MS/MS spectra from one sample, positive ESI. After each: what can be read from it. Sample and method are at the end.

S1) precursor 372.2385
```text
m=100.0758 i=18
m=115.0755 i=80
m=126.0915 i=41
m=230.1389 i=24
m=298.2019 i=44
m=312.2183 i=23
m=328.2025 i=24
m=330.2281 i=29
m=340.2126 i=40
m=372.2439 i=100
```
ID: Formula candidates: C19H34NO6+, score 0.51. Under C19H34NO6+: assigned ions: 340.2126 C18H30NO5+, 330.2281 C17H32NO5+, 312.2183 C17H30NO4+, 298.2019 C16H28NO4+, 230.1389 C11H20NO4+, 115.0755 C6H11O2+. Neutral losses: CH4O to 340.2126, C2H2O to 330.2281, C2H4O2 to 312.2183. RT 6.1 min.

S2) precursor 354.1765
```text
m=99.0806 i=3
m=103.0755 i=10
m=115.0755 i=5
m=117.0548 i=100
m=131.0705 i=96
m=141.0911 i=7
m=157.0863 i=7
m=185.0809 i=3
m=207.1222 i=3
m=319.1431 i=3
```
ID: Tentative composition C14H28NO9+. This ion alone may not settle the call. Confidence 0.72. RT 6.2 min.
Annotated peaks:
- m/z 157.0863 C8H13O3+
- m/z 141.0911 C8H13O2+
- m/z 131.0705 C6H11O3+
- m/z 117.0548 C5H9O3+
- m/z 115.0755 C6H11O2+
- m/z 103.0755 C5H11O2+

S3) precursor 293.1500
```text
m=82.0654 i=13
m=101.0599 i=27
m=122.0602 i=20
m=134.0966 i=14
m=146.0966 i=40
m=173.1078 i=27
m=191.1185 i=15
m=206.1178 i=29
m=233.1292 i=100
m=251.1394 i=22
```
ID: Tentative composition C15H21N2O4+. Confidence 0.79. RT 6.2 min.
Annotated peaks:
- m/z 251.1394 C13H19N2O3+ (loss of C2H2O)
- m/z 233.1292 C13H17N2O2+ (loss of C2H4O2)
- m/z 206.1178 C12H16NO2+ (loss of C3H5NO2)
- m/z 191.1185 C11H15N2O+
- m/z 173.1078 C11H13N2+
- m/z 146.0966 C10H12N+
- m/z 134.0966 C9H12N+
- m/z 122.0602 C7H8NO+
- m/z 101.0599 C5H9O2+
- m/z 82.0654 C5H8N+

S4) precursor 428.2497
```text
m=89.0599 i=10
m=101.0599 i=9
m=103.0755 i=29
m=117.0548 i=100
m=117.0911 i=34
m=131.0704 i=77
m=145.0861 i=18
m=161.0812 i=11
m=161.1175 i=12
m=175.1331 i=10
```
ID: Ion C18H38NO10+, likely [M+NH4]+ of C18H34O10; structure open. Likely class: Carboxylic acids and derivatives. Confidence 0.84. RT 6.3 min.
Annotated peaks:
- m/z 175.1331 C9H19O3+
- m/z 161.1175 C8H17O3+
- m/z 161.0812 C7H13O4+
- m/z 145.0861 C7H13O3+
- m/z 131.0704 C6H11O3+
- m/z 117.0911 C6H13O2+
- m/z 117.0548 C5H9O3+
- m/z 103.0755 C5H11O2+
- m/z 101.0599 C5H9O2+
- m/z 89.0599 C4H9O2+
Chance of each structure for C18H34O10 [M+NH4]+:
- CCOC(=O)COCCOCCOCCOCCOCCOCC(=O)OCC (0.23)
- COC(=O)CCOCCOCCOCCOCCOCCOCCC(=O)OC (0.08)
- O=CCOCCOCCOCCOCCOCCOCCOCCOCC=O (0.06)
- CCOC(=O)CCOCCOCCOCCOCCOCCOCC(=O)OC (0.03)
- not listed (0.60)

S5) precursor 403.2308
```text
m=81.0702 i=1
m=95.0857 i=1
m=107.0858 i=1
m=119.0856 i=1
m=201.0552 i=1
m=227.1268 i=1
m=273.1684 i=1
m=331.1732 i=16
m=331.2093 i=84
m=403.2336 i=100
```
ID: Formula candidates: C24H35O3S+, score 0.33. RT 6.3 min.

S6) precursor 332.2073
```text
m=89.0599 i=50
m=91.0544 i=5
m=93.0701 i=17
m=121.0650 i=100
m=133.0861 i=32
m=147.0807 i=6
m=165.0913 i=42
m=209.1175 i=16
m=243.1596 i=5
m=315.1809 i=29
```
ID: Likely 2-[2-[2-[2-(2-phenoxyethoxy)ethoxy]ethoxy]ethoxy]ethanol, OCCOCCOCCOCCOCCOc1ccccc1 (C16H26O6, [M+NH4]+). Likely class: Phenol ethers. Confidence 0.76. RT 6.4 min.
Annotated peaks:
- m/z 315.1809 C16H27O6+ (loss of NH3)
- m/z 243.1596 C13H23O4+ (loss of C3H7NO2)
- m/z 165.0913 C10H13O2+ (piece *CCOCCOc1ccccc1)
- m/z 147.0807 C10H11O+
- m/z 133.0861 C6H13O3+ (piece *CCOCCOCCO)
- m/z 121.0650 C8H9O+ (piece *CCOc1ccccc1)
- m/z 93.0701 C7H9+
- m/z 91.0544 C7H7+
- m/z 89.0599 C4H9O2+ (piece *CCOCCO)
Chance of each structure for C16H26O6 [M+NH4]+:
- 2-[2-[2-[2-(2-phenoxyethoxy)ethoxy]ethoxy]ethoxy]ethanol, OCCOCCOCCOCCOCCOc1ccccc1 (0.76)
- not listed (0.24)

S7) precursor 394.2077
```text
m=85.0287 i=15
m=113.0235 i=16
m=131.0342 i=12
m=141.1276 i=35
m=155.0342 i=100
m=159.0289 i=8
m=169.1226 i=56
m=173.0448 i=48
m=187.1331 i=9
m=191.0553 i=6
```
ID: Tentative composition C17H32NO9+. Confidence 0.89. RT 6.5 min.
Annotated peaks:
- m/z 191.0553 C7H11O6+
- m/z 187.1331 C10H19O3+
- m/z 173.0448 C7H9O5+
- m/z 169.1226 C10H17O2+
- m/z 159.0289 C6H7O5+
- m/z 155.0342 C7H7O4+
- m/z 141.1276 C9H17O+
- m/z 131.0342 C5H7O4+
- m/z 113.0235 C5H5O3+
- m/z 85.0287 C4H5O2+

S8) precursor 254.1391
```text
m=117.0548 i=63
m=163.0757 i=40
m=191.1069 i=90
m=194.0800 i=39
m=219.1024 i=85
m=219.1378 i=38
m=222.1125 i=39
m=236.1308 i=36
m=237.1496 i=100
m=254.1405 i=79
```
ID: Composition C13H20NO4+; not identified further. Confidence 1.00. RT 6.5 min.
Annotated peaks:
- m/z 254.1405 C13H20NO4+ precursor
- m/z 222.1125 C12H16NO3+ (loss of CH4O)
- m/z 219.1024 C13H15O3+ (loss of H2O + NH3)
- m/z 191.1069 C12H15O2+ (loss of CH5NO2)
- m/z 163.0757 C10H11O2+ (loss of C3H9NO2)
- m/z 117.0548 C5H9O3+

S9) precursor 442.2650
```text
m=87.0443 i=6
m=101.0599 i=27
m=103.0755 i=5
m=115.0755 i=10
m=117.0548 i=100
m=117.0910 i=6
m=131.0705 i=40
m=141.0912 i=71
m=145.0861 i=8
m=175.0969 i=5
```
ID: Ion C19H40NO10+, likely [M+NH4]+ of C19H36O10; structure open. Confidence 0.87. RT 6.6 min.
Annotated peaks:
- m/z 175.0969 C8H15O4+
- m/z 145.0861 C7H13O3+
- m/z 141.0912 C8H13O2+
- m/z 131.0705 C6H11O3+
- m/z 117.0910 C6H13O2+
- m/z 117.0548 C5H9O3+
- m/z 115.0755 C6H11O2+
- m/z 103.0755 C5H11O2+
- m/z 101.0599 C5H9O2+
- m/z 87.0443 C4H7O2+

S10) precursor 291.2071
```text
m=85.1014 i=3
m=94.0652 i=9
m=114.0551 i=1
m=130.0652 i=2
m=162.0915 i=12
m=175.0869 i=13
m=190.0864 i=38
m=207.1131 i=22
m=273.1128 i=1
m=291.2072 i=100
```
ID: Ion C17H27N2O2+, likely [M+H]+ of C17H26N2O2; structure open. Confidence 0.87. RT 6.6 min.
Annotated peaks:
- m/z 291.2072 C17H27N2O2+ precursor
- m/z 207.1131 C11H15N2O2+ (loss of C6H12)
- m/z 190.0864 C11H12NO2+
- m/z 175.0869 C10H11N2O+
- m/z 162.0915 C10H12NO+
- m/z 130.0652 C9H8N+
- m/z 94.0652 C6H8N+
- m/z 85.1014 C6H13+

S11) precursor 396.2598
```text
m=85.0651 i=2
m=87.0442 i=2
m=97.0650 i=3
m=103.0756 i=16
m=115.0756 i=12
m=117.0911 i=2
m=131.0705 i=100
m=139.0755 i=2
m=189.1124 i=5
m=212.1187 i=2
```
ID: Tentative composition C18H38NO8+. Confidence 0.65. RT 6.6 min.
Annotated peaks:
- m/z 189.1124 C9H17O4+
- m/z 131.0705 C6H11O3+
- m/z 115.0756 C6H11O2+
- m/z 103.0756 C5H11O2+

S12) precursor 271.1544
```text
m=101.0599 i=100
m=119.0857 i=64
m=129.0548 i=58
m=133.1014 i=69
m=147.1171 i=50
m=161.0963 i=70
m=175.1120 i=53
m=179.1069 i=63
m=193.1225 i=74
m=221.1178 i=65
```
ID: Ion C14H23O5+, likely [M+H]+ of C14H22O5; structure open. Confidence 0.84. RT 6.7 min.
Annotated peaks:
- m/z 221.1178 C13H17O3+ (loss of CH6O2)
- m/z 193.1225 C12H17O2+ (loss of C2H6O3)
- m/z 179.1069 C11H15O2+ (loss of C3H8O3)
- m/z 175.1120 C12H15O+ (loss of C2H8O4)
- m/z 161.0963 C11H13O+
- m/z 147.1171 C11H15+
- m/z 133.1014 C10H13+
- m/z 129.0548 C6H9O3+
- m/z 119.0857 C9H11+
- m/z 101.0599 C5H9O2+

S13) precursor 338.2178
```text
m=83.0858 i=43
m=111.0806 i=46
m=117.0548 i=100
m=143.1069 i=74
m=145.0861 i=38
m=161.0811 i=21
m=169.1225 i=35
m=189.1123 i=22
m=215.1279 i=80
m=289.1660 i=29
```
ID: Ion C15H32NO7+, likely [M+NH4]+ of C15H28O7; structure open. Confidence 0.71. RT 6.7 min.
Annotated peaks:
- m/z 289.1660 C14H25O6+ (loss of CH7NO)
- m/z 189.1123 C9H17O4+
- m/z 169.1225 C10H17O2+
- m/z 161.0811 C7H13O4+
- m/z 145.0861 C7H13O3+
- m/z 143.1069 C8H15O2+
- m/z 117.0548 C5H9O3+
- m/z 111.0806 C7H11O+
- m/z 83.0858 C6H11+

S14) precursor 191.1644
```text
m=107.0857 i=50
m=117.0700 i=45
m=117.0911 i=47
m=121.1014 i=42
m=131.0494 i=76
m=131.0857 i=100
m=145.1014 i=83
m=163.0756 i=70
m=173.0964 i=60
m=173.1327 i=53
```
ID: Ion C10H23O3+, likely [M+H]+ of C10H22O3; structure open. Much of the strong signal is not assigned to this ion. RT 6.7 min.

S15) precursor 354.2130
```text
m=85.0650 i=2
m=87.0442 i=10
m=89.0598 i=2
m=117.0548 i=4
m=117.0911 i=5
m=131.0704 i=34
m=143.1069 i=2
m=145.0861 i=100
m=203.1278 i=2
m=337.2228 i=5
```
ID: Ion C15H32NO8+, likely [M+NH4]+ of C15H28O8; structure open. Confidence 0.83. RT 6.7 min.
Annotated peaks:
- m/z 145.0861 C7H13O3+
- m/z 131.0704 C6H11O3+
- m/z 117.0911 C6H13O2+
- m/z 117.0548 C5H9O3+
- m/z 87.0442 C4H7O2+

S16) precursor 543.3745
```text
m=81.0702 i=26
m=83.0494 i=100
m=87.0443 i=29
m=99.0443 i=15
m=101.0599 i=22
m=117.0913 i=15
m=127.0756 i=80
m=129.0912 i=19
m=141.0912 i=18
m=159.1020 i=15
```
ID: Tentative composition C26H55O11+. Confidence 0.76. RT 6.8 min.
Annotated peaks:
- m/z 159.1020 C8H15O3+
- m/z 141.0912 C8H13O2+
- m/z 129.0912 C7H13O2+
- m/z 127.0756 C7H11O2+
- m/z 117.0913 C6H13O2+
- m/z 101.0599 C5H9O2+
- m/z 99.0443 C5H7O2+
- m/z 87.0443 C4H7O2+
- m/z 83.0494 C5H7O+
- m/z 81.0702 C6H9+

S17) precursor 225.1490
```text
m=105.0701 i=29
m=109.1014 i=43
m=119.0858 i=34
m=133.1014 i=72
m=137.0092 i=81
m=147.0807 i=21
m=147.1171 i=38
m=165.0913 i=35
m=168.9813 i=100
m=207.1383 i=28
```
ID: Ion C13H21O3+, likely [M+H]+ of C13H20O3; structure open. Confidence 0.87. RT 6.8 min.
Annotated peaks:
- m/z 207.1383 C13H19O2+ (loss of H2O)
- m/z 165.0913 C10H13O2+ (loss of C3H8O)
- m/z 147.1171 C11H15+ (loss of C2H6O3)
- m/z 147.0807 C10H11O+ (loss of C3H10O2)
- m/z 133.1014 C10H13+ (loss of C3H8O3)
- m/z 119.0858 C9H11+
- m/z 109.1014 C8H13+
- m/z 105.0701 C8H9+

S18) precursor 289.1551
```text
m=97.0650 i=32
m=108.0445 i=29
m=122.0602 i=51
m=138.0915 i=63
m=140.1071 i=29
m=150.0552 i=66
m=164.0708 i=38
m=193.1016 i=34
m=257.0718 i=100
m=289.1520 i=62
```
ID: Fragments with one fitting formula: 140.1071 C8H14NO+, 138.0915 C8H12NO+, 122.0602 C7H8NO+, 108.0445 C6H6NO+, 97.0650 C6H9O+. RT 6.8 min.

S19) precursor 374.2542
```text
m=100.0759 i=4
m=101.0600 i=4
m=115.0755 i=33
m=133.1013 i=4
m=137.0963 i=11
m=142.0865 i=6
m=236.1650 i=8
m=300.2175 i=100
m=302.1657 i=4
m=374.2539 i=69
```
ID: Ion C19H36NO6+, likely [M+H]+ of C19H35NO6; structure open. Confidence 0.73. RT 6.8 min.
Annotated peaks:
- m/z 374.2539 C19H36NO6+ precursor
- m/z 300.2175 C16H30NO4+ (loss of C3H6O2)
- m/z 142.0865 C7H12NO2+
- m/z 137.0963 C9H13O+
- m/z 133.1013 C10H13+
- m/z 115.0755 C6H11O2+

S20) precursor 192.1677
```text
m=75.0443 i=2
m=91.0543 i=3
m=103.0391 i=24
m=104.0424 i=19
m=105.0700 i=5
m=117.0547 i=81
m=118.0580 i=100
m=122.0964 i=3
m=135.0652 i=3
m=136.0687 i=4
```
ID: Tentative composition C10H23O3+. The selected precursor is its M+1 isotope peak. RT 6.9 min.

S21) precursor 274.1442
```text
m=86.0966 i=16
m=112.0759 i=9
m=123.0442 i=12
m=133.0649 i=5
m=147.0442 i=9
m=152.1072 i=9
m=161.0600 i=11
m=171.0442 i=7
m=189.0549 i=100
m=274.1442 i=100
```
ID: Tentatively O=C(C=CC=Cc1ccc(O)c(O)c1)N1CCCCC1 or a related isomer (C16H19NO3, [M+H]+). Confidence 0.51. RT 6.9 min.
Annotated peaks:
- m/z 274.1442 C16H20NO3+ precursor
- m/z 189.0549 C11H9O3+ (loss of C5H11N)
- m/z 171.0442 C11H7O2+
- m/z 161.0600 C10H9O2+
- m/z 152.1072 C9H14NO+
- m/z 147.0442 C9H7O2+
- m/z 133.0649 C9H9O+
- m/z 123.0442 C7H7O2+
- m/z 112.0759 C6H10NO+
- m/z 86.0966 C5H12N+
Chance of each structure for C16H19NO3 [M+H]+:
- O=C(C=CC=Cc1ccc(O)c(O)c1)N1CCCCC1 (0.40)
- O=C(C=CC=Cc1cccc(O)c1O)N1CCCCC1 (in silico) (0.03)
- not listed (0.57)

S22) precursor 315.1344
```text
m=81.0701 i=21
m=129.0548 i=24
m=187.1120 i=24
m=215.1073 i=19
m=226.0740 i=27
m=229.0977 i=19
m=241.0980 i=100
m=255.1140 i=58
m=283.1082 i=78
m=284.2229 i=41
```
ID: Tentative composition C17H19N2O4+. Confidence 0.60. RT 6.9 min.
Annotated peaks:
- m/z 283.1082 C16H15N2O3+ (loss of CH4O)
- m/z 255.1140 C15H15N2O2+ (loss of C2H4O2)
- m/z 241.0980 C14H13N2O2+ (loss of C3H6O2)
- m/z 229.0977 C13H13N2O2+ (loss of C4H6O2)
- m/z 226.0740 C13H10N2O2+•
- m/z 215.1073 C14H15O2+
- m/z 187.1120 C13H15O+
- m/z 129.0548 C6H9O3+
- m/z 81.0701 C6H9+

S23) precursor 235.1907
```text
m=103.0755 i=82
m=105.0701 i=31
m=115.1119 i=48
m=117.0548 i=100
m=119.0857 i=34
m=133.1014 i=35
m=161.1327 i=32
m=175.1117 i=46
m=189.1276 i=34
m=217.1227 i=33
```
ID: Ion C12H27O4+, likely [M+H]+ of C12H26O4; structure open. Confidence 0.84. RT 6.9 min.
Annotated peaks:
- m/z 133.1014 C10H13+
- m/z 119.0857 C9H11+
- m/z 117.0548 C5H9O3+
- m/z 115.1119 C7H15O+
- m/z 105.0701 C8H9+
- m/z 103.0755 C5H11O2+

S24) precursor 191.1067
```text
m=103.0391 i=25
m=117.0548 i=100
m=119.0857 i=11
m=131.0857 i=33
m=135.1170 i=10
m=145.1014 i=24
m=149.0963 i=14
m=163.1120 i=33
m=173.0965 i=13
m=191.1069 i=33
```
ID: Composition C12H15O2+; not identified further. Confidence 1.00. RT 7.1 min.
Annotated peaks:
- m/z 191.1069 C12H15O2+ precursor
- m/z 173.0965 C12H13O+ (loss of H2O)
- m/z 163.1120 C11H15O+ (loss of CO)
- m/z 149.0963 C10H13O+ (loss of C2H2O)
- m/z 145.1014 C11H13+ (loss of CH2O2)
- m/z 135.1170 C10H15+ (loss of C2O2)
- m/z 131.0857 C10H11+ (loss of C2H4O2)
- m/z 119.0857 C9H11+ (loss of C3H4O2)

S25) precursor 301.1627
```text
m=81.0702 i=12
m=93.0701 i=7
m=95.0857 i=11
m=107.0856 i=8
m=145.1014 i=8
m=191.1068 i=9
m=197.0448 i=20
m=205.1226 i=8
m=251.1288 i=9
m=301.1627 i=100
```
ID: Fragments with one fitting formula: 145.1014 C11H13+, 107.0856 C8H11+, 95.0857 C7H11+, 93.0701 C7H9+, 81.0702 C6H9+. RT 7.2 min.

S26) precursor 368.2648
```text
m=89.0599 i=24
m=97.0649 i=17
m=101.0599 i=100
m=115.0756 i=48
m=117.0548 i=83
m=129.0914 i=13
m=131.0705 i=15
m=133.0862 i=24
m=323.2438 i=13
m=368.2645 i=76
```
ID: Ion C17H38NO7+, likely [M+NH4]+ of C17H34O7; structure open. Confidence 0.78. RT 7.2 min.
Annotated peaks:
- m/z 368.2645 C17H38NO7+ precursor
- m/z 323.2438 C16H35O6+ (loss of CH3NO)
- m/z 133.0862 C6H13O3+
- m/z 131.0705 C6H11O3+
- m/z 129.0914 C7H13O2+
- m/z 117.0548 C5H9O3+
- m/z 115.0756 C6H11O2+
- m/z 101.0599 C5H9O2+
- m/z 97.0649 C6H9O+
- m/z 89.0599 C4H9O2+

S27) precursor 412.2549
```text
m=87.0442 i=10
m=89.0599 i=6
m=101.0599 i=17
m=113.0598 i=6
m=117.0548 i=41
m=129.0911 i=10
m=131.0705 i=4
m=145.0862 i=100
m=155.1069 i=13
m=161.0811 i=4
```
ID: Tentative composition C18H38NO9+. Confidence 0.59. RT 7.3 min.
Annotated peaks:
- m/z 161.0811 C7H13O4+
- m/z 155.1069 C9H15O2+
- m/z 145.0862 C7H13O3+
- m/z 131.0705 C6H11O3+
- m/z 129.0911 C7H13O2+
- m/z 117.0548 C5H9O3+
- m/z 113.0598 C6H9O2+
- m/z 101.0599 C5H9O2+
- m/z 89.0599 C4H9O2+
- m/z 87.0442 C4H7O2+

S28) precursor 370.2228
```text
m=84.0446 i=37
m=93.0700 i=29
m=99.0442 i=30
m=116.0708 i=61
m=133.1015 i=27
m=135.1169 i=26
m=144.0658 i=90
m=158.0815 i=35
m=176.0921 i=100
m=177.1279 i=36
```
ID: Ion C19H32NO6+, likely [M+H]+ of C19H31NO6; structure open. Confidence 0.83. RT 7.3 min.
Annotated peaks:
- m/z 177.1279 C12H17O+
- m/z 176.0921 C7H14NO4+
- m/z 158.0815 C7H12NO3+
- m/z 144.0658 C6H10NO3+
- m/z 135.1169 C10H15+
- m/z 133.1015 C10H13+
- m/z 116.0708 C5H10NO2+
- m/z 99.0442 C5H7O2+
- m/z 93.0700 C7H9+
- m/z 84.0446 C4H6NO+
Chance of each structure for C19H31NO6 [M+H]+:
- CCC=CCC1C(O)CCC1CC(=O)NC(CCC(=O)OC)C(=O)OC (in silico) (0.12)
- not listed (0.88)

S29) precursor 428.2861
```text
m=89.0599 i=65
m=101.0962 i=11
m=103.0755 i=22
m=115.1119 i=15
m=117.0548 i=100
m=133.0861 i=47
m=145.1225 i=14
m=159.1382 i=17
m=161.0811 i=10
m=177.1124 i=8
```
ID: [M+NH4]+ of C19H38O9; best candidate, uncertain: CCCCOCCOCCOCCOCCOCCOCCOCC(=O)OC. Likely class: Carboxylic acids and derivatives. Confidence 0.52. RT 7.4 min.
Annotated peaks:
- m/z 177.1124 C8H17O4+
- m/z 161.0811 C7H13O4+
- m/z 159.1382 C9H19O2+
- m/z 145.1225 C8H17O2+
- m/z 133.0861 C6H13O3+
- m/z 117.0548 C5H9O3+
- m/z 115.1119 C7H15O+
- m/z 103.0755 C5H11O2+
- m/z 101.0962 C6H13O+
- m/z 89.0599 C4H9O2+
Chance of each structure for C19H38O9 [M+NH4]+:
- CCCCOCCOCCOCCOCCOCCOCCOCC(=O)OC (0.52)
- CCCCOCCOCCOCCOCCOCCOCCOCCC(=O)O (0.10)
- not listed (0.38)

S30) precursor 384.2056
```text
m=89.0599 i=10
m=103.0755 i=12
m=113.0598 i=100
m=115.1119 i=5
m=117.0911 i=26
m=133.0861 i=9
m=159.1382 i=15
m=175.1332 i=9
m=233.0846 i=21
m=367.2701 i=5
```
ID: Formula candidates: C16H34NO7S+, score 0.45; C19H31ClN3O3+, score 0.23. Fragments with one fitting formula: 159.1382 C9H19O2+, 133.0861 C6H13O3+, 117.0911 C6H13O2+, 115.1119 C7H15O+, 113.0598 C6H9O2+, 103.0755 C5H11O2+, 89.0599 C4H9O2+. RT 7.4 min.

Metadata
Source given for the study: environmental samples
MS platform: Q Exactive
Sample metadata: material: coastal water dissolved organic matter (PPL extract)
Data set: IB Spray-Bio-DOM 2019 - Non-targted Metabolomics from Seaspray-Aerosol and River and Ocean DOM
